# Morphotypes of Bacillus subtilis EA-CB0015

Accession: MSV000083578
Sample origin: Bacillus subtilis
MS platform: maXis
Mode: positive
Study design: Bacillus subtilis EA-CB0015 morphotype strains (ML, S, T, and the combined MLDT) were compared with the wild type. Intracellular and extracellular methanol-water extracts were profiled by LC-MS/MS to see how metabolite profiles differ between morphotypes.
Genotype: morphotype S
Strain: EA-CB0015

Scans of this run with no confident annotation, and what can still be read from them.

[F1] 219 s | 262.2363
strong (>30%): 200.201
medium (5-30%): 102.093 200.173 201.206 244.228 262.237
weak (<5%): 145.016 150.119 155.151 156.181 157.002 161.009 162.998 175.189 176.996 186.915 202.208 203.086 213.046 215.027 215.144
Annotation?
Candidate ion formulas, none certain: C14H32NO3+, score 0.60. Under C14H32NO3+: fragments: 244.228 C14H30NO2+, 200.201 C12H26NO+, 102.093 C5H12NO+. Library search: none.

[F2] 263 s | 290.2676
strong (>30%): 228.232 [C14H30NO+ (C2H6O2 lost)] 290.269 [C16H36NO3+ precursor]
medium (5-30%): 229.238 272.259 [C16H34NO2+ (H2O lost)]
weak (<5%): 102.086 118.080 142.008 156.105 184.220 202.223 248.070 252.128 269.011
Annotation?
C16H36NO3+; most likely C16H35NO3 as [M+H]+. No structure assigned. A better scan would help confirm this. Estimated probability 0.75.
Possible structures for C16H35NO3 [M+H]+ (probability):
N,N-bis(2-hydroxyethyl)dodecan-1-amine oxide, CCCCCCCCCCCC[N+]([O-])(CCO)CCO (0.21)
2-[decyl-[2-(2-hydroxyethoxy)ethyl]amino]ethanol, CCCCCCCCCCN(CCO)CCOCCO (0.19)
1-[bis(2-hydroxyethyl)amino]dodecan-2-ol, CCCCCCCCCCC(O)CN(CCO)CCO (0.04)
other (0.56)

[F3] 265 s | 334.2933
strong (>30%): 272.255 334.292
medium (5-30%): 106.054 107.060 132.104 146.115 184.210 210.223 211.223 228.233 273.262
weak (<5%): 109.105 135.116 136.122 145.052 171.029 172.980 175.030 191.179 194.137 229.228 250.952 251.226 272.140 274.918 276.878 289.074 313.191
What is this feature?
The ion is C18H40NO4+. A better scan would help confirm this. Some main peaks are unassigned, so the spectrum may be mixed.

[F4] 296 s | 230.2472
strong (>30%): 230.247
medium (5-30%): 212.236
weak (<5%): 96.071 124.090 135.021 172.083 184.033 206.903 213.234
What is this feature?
Best ion formula, uncertain: C14H32NO+. A better scan would help confirm this.

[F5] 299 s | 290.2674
strong (>30%): 242.247 [C15H32NO+ (CH4O2 lost)] 290.268 [C16H36NO3+ precursor]
medium (5-30%): 118.089 228.230 243.247
weak (<5%): 122.086 168.020 172.174 187.067 196.870 246.237 272.261
Which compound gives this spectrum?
Best ion formula, uncertain: C16H36NO3+. This spectrum alone may not be enough to confirm it. Estimated probability 0.57.
Possible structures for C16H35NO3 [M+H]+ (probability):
N,N-bis(2-hydroxyethyl)dodecan-1-amine oxide, CCCCCCCCCCCC[N+]([O-])(CCO)CCO (0.35)
other (0.65)

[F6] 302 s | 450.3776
strong (>30%): 344.314 [C20H42NO3+] 450.377 [C24H52NO6+ precursor]
medium (5-30%): 176.128 [C8H18NO3+] 345.318
weak (<5%): 133.083 190.139 193.084 210.067 212.241 213.241 215.030 235.134 238.250 240.251 256.266 300.292 318.305 337.000 344.258 344.415 345.280 346.322
Which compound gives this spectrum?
C24H52NO6+; most likely C24H51NO6 as [M+H]+. No structure assigned. A better scan would help confirm this. Estimated probability 0.80.
Possible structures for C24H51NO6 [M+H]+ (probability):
CCCCCCCCCCCCN(CCOCCO)CCOCCOCCOCCO (in silico) (0.12)
CCCCCCCCCCCCN(CCOCCOCCO)CCOCCOCCO (0.05)
other (0.83)

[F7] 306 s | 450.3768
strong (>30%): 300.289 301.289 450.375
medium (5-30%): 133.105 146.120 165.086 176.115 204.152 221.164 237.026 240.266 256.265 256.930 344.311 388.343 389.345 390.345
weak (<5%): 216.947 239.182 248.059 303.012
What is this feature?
Candidate ion formulas, none certain: C24H52NO6+, score 0.32. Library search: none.

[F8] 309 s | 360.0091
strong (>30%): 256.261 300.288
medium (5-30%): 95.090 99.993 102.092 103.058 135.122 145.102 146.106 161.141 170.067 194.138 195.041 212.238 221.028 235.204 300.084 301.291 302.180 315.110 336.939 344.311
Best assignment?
Low-mass fragments fit 145.102 C11H13+. No confident formula. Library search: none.

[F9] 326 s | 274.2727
strong (>30%): 274.272 [C16H36NO2+ precursor]
medium (5-30%): 256.262 [C16H34NO+ (H2O lost)]
weak (<5%): 106.086 [C4H12NO2+] 183.008 232.026 257.271 264.945
What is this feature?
Tentatively Lauryldiethanolamine, CCCCCCCCCCCCN(CCO)CCO or a related isomer (C16H35NO2, [M+H]+). Estimated probability 0.65.
Possible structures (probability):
Lauryldiethanolamine, CCCCCCCCCCCCN(CCO)CCO as [M+H]+ (0.65)
Palmitic acid, CCCCCCCCCCCCCCCC(=O)O as [M+NH4]+ (0.03)
other (0.32)

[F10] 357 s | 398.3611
strong (>30%): 336.325 [C22H42NO+ (C2H6O2 lost)] 398.360 [C24H48NO3+ precursor]
medium (5-30%): 116.963 296.293 297.303 337.325 380.348
weak (<5%): 97.068 113.119 133.984 136.939 147.953 150.098 150.115 151.983 153.009 191.028 194.191 266.874 274.929 277.962 289.954 291.996 344.214 351.956 352.832 372.956 380.318
What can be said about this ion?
Best ion formula, uncertain: C24H48NO3+. Estimated probability 0.59.

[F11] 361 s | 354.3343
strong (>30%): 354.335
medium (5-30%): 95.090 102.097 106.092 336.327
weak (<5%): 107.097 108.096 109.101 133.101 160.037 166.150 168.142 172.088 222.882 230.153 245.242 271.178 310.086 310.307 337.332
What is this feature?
Best ion formula, uncertain: C22H44NO2+. A better scan would help confirm this.

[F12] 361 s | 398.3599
strong (>30%): 336.325 [C22H42NO+ (C2H6O2 lost)] 398.361 [C24H48NO3+ precursor]
medium (5-30%): 115.962 337.329 380.347
weak (<5%): 102.092 [C5H12NO+] 129.102 132.104 [C6H14NO2+] 133.971 146.119 150.111 154.156 155.011 175.979 177.981 184.974 224.197 229.116 275.290 292.293 296.295 308.974 310.307 333.947 338.339 351.949 352.935 381.353
Best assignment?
C24H48NO3+; most likely C24H47NO3 as [M+H]+. No structure assigned. Estimated probability 0.75.
Possible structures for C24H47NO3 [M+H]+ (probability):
CCCCCC=CCC=CCCCCCCCCN(CCO)CCOCCO (0.46)
other (0.54)

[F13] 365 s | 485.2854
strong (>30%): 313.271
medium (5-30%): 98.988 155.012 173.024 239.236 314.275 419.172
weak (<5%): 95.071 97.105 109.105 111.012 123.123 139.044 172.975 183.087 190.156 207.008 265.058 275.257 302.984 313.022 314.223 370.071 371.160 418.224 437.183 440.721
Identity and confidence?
Best ion formula, uncertain: C22H46O9P+. This ion alone may not settle the call.

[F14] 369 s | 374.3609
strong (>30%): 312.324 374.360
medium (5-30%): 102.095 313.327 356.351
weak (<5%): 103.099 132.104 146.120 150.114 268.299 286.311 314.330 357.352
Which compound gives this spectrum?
Candidate ion formulas, none certain: C22H48NO3+, score 0.86. If right, neutral C22H47NO3, [M+H]+. Under C22H48NO3+: fragments: 356.351 C22H46NO2+, 312.324 C20H42NO+. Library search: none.

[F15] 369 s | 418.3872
strong (>30%): 356.350 [C22H46NO2+ (C2H6O2 lost)] 418.386 [C24H52NO4+ precursor]
medium (5-30%): 132.106 146.118 [C7H16NO2+] 312.326 [C20H42NO+] 357.353
weak (<5%): 102.094 194.141 268.297 294.313 296.329 313.327 358.359 400.370
What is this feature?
Tentatively CCCCCCCCCCCCCCCCN(CCOCCO)CCOCCO or a related isomer (C24H51NO4, [M+H]+). Likely class: Organonitrogen compounds. Estimated probability 0.68.
Possible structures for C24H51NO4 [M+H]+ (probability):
CCCCCCCCCCCCCCCCN(CCOCCO)CCOCCO (0.68)
other (0.32)

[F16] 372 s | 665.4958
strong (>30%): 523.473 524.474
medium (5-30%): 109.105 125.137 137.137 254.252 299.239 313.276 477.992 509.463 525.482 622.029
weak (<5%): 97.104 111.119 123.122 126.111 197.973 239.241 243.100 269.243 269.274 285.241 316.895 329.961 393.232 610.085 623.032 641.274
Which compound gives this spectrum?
The ion is C35H71NO8P+. Likely class: Glycerophospholipids. The selected precursor is its M+1 isotope peak. Estimated probability 0.92.

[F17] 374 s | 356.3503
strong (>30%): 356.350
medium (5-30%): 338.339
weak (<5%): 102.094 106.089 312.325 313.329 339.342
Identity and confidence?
The ion is C22H46NO2+. A better scan would help confirm this.

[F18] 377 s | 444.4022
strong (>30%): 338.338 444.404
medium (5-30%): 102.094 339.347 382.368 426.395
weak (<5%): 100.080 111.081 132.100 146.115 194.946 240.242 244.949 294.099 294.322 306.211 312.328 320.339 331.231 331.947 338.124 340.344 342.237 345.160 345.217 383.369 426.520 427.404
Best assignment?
The ion is C26H54NO4+. A better scan would help confirm this.

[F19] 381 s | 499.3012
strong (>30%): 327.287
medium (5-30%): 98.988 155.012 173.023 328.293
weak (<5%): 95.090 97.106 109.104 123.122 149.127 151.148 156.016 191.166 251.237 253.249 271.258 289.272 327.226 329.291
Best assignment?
Best ion formula, uncertain: C28H44NaO6+. This spectrum alone may not be enough to confirm it.
